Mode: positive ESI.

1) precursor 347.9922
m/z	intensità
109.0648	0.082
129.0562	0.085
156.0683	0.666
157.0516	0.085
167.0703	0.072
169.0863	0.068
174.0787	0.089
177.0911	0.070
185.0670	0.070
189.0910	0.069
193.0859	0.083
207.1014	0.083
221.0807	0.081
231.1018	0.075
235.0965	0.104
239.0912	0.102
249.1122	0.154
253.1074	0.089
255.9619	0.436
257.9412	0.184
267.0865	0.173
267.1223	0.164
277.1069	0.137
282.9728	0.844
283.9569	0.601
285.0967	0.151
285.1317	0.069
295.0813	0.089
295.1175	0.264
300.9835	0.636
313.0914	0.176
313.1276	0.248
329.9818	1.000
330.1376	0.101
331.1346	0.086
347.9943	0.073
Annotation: Mass differences fit H2O to 329.9818. Small ions: 109.0648 C7H9O+. No confident formula. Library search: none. RT = 215 s

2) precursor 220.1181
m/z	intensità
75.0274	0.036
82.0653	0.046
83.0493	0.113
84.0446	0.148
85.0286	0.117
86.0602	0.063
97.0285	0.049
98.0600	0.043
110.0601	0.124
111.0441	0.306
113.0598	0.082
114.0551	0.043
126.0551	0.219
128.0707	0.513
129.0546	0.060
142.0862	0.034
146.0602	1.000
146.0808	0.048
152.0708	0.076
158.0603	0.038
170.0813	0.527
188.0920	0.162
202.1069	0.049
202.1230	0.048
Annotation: Ion C9H18NO5+, likely [M+H]+ of C9H17NO5; structure open. Class: Organooxygen compounds. Estimated probability 0.96. RT = 59 s.
Annotated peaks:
  202.1069 = C9H16NO4+ (H2O lost)
  188.0920 = C8H14NO4+ (CH4O lost)
  170.0813 = C8H12NO3+ (CH6O2 lost)
  152.0708 = C8H10NO2+ (CH8O3 lost)
  146.0808 = C6H12NO3+ (C3H6O2 lost)
  129.0546 = C6H9O3+ (C3H9NO2 lost)
  128.0707 = C6H10NO2+ (C3H8O3 lost)
  126.0551 = C6H8NO2+ (C3H10O3 lost)
  114.0551 = C5H8NO2+
  113.0598 = C6H9O2+
  111.0441 = C6H7O2+
  110.0601 = C6H8NO+
  98.0600 = C5H8NO+
  97.0285 = C5H5O2+
  86.0602 = C4H8NO+
  85.0286 = C4H5O2+
  84.0446 = C4H6NO+
  83.0493 = C5H7O+
  82.0653 = C5H8N+

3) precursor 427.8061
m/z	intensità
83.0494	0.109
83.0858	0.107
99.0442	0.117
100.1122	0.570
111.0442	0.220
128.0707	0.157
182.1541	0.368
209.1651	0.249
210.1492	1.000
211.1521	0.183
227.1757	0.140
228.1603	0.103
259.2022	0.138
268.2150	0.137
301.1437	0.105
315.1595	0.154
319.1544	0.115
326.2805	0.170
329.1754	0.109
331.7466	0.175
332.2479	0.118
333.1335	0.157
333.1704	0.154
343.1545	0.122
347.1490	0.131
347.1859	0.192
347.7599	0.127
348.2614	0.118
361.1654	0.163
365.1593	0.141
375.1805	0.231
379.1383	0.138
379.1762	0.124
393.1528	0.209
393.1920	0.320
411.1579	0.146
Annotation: Small ions: 128.0707 C6H10NO2+, 111.0442 C6H7O2+, 100.1122 C6H14N+, 99.0442 C5H7O2+, 83.0858 C6H11+, 83.0494 C5H7O+. No confident formula. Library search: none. RT = 416 s

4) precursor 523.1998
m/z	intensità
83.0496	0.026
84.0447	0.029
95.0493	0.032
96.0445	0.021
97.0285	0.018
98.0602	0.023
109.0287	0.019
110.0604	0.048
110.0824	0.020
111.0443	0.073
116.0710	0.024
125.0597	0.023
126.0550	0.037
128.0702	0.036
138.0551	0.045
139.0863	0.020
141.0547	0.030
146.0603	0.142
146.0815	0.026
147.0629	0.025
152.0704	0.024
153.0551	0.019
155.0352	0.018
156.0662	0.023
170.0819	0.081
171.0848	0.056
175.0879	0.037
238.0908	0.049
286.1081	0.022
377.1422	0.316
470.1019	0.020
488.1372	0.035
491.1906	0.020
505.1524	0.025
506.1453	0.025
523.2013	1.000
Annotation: Composition C20H36NaO14+; not identified further. This ion alone may not settle the call. RT = 62 s

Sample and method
Source given for the study: environmental samples
MS platform: Q Exactive
Study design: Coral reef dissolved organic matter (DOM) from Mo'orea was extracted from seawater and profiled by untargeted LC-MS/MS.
Method: Q Exactive LC-MS/MS, PPL extract
Material: seawater DOM (PPL extract)
Setting: coral reef, Mo'orea
Title: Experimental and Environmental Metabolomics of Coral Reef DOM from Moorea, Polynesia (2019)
